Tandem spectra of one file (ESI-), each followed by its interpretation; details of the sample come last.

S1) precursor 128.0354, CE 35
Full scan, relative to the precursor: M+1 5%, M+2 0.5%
strong (>30%): 128.035 [C5H6NO3- precursor]
weak (<5%): 84.045 [C4H6NO- loss of CO2] 82.029 [C4H4NO- loss of CH2O2]
What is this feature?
The ion is C5H6NO3-. Class: Carboxylic acids and derivatives. Retention time: 1.9 min.

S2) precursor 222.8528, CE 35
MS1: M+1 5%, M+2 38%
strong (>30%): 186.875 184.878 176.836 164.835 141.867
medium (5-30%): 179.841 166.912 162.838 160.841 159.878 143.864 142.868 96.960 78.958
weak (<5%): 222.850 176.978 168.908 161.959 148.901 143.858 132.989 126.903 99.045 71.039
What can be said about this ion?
Reads as inorganic or metal-containing ion. Retention time: 1.9 min.

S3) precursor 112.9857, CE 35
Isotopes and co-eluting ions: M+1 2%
strong (>30%): 68.995 [CF3- loss of CO2]
medium (5-30%): 96.925 80.695 62.580 59.311
What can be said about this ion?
Likely Trifluoroacetic acid, O=C(O)C(F)(F)F (C2HF3O2, [M-H]-). A better scan would help confirm this. Retention time: 1.9 min.
Structure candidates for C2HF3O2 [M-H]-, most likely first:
  Trifluoroacetic acid, O=C(O)C(F)(F)F: 0.76
  none of these: 0.24

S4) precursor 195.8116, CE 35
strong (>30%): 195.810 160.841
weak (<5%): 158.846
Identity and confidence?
Reads as inorganic or metal-containing ion. A better scan would help confirm this. Retention time: 1.9 min.

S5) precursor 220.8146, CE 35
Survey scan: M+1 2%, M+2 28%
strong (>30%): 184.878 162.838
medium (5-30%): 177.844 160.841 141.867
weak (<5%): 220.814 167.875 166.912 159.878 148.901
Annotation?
Reads as inorganic or metal-containing ion. Retention time: 1.9 min.

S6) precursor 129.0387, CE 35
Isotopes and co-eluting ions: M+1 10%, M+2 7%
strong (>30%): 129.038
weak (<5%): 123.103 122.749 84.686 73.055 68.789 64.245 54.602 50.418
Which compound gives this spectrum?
Tentative composition C5H6NO3-. The selected precursor is its M+1 isotope peak. Retention time: 1.9 min.

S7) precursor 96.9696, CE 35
strong (>30%): 79.957 78.959 [O3P- loss of H2O]
Annotation?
The ion is H2O4P-. May be an in-source fragment. The spectrum may be mixed. Retention time: 1.9 min.

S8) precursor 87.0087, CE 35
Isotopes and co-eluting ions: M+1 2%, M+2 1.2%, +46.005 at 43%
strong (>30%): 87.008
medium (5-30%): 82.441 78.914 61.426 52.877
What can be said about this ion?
The ion is C3H3O3-. Another ion of the same compound would help confirm this. Retention time: 1.8 min.

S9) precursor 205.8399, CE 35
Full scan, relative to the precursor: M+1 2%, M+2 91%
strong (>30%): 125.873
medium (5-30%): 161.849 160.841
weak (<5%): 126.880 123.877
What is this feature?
Reads as inorganic or metal-containing ion. Retention time: 1.8 min.

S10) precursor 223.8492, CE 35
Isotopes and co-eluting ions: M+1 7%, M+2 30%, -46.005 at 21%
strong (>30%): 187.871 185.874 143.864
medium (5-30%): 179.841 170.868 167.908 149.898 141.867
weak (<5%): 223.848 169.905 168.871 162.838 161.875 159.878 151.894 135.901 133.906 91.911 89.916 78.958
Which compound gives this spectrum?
Reads as inorganic or metal-containing ion. Retention time: 1.9 min.

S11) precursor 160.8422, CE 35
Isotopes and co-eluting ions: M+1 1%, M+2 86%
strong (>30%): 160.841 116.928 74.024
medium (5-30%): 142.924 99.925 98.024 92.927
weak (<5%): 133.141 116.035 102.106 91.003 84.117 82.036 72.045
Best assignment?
Unassigned. Retention time: 1.9 min.

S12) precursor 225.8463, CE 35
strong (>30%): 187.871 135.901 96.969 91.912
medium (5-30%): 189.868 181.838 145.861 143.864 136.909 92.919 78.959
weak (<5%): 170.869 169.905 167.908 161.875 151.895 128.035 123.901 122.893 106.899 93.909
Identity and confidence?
Reads as inorganic or metal-containing ion. The spectrum may be mixed. Retention time: 1.9 min.

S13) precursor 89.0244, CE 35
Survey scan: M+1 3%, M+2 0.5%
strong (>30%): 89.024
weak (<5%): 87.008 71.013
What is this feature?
Ion C3H5O3-, likely [M-H]- of C3H6O3; structure open. Retention time: 1.9 min.

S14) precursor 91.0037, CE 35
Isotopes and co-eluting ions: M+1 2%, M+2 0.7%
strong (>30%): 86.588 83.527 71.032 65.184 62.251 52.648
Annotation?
Tentative composition C2H3O4-. A better scan would help confirm this. Much of the strong signal is not assigned to this ion. Retention time: 1.9 min.

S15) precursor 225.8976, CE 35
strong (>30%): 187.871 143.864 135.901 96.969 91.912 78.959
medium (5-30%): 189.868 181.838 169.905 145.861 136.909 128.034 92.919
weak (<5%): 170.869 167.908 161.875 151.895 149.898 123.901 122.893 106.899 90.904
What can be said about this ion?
Reads as inorganic or metal-containing ion. Retention time: 1.8 min.

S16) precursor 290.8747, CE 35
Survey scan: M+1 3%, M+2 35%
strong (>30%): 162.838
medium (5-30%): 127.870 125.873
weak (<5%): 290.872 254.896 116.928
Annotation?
Reads as inorganic or metal-containing ion. Retention time: 1.9 min.

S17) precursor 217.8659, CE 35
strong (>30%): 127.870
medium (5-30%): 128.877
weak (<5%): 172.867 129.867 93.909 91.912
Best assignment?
Reads as inorganic or metal-containing ion. Retention time: 1.8 min.

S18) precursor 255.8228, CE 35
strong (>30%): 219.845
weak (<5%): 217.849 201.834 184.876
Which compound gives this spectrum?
Reads as inorganic or metal-containing ion. Retention time: 1.9 min.

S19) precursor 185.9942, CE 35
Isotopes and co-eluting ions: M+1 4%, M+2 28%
strong (>30%): 128.035 [C5H6NO3- loss of ClNa]
medium (5-30%): 141.867
weak (<5%): 185.993 [C5H6ClNNaO3- precursor] 167.908
What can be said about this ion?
Ion C5H6ClNNaO3-, likely [M+Na-2H]- of C5H8ClNO3; structure open. Another ion of the same compound would help confirm this. Retention time: 1.9 min.

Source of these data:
Species: Homo sapiens
Acquired on: Thermo Fusion Tribrid Orbitrap
This injection: clinical group: ulcerative colitis; treatment: after FMT-AID; material: colon biopsy; chromatography: Reversed phase; ACQUITY UPLC CSH C18 (100 x 1 mm, 1.7 um); sample source: Biopsy
Data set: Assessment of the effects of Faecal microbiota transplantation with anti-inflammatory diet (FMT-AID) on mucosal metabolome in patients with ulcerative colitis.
